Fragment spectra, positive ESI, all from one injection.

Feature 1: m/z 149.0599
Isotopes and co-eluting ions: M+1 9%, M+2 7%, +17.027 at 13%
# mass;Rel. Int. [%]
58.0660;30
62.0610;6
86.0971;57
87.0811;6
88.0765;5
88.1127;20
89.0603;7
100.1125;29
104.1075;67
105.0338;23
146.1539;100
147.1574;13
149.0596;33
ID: Fragments with one fitting formula: 87.0811 C5H11O+, 86.0971 C5H12N+. RT = 199 s Energy setting: 30.

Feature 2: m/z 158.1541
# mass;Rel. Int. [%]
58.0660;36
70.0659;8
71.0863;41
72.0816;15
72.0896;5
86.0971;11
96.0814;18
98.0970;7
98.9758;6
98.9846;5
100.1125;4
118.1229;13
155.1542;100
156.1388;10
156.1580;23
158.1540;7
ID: Ion C9H20NO+, likely [M+H]+ of C9H19NO; structure open. The spectrum may be mixed. RT = 197 s Energy setting: 30.
Peak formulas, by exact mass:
58.0660 C3H8N+
70.0659 C4H8N+ (loss of C5H12O)
71.0863 C5H11+ (loss of C4H9NO)
72.0816 C4H10N+ (loss of C5H10O)
86.0971 C5H12N+ (loss of C4H8O)
96.0814 C6H10N+ (loss of C3H10O)
98.0970 C6H12N+ (loss of C3H8O)
100.1125 C6H14N+ (loss of C3H6O)
118.1229 C6H16NO+ (loss of C3H4)
158.1540 precursor

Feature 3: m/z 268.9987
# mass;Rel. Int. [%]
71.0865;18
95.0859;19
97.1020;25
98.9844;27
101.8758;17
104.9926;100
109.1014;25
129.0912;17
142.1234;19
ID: No confident match or formula. The spectrum may be mixed. RT = 201 s Energy setting: 30.

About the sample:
Sample origin: Homo sapiens
Instrument: Thermo Q Exactive Orbitrap
Material: cultured cells
Strain: K562
Genotype: IFITM3 overexpression
Sample: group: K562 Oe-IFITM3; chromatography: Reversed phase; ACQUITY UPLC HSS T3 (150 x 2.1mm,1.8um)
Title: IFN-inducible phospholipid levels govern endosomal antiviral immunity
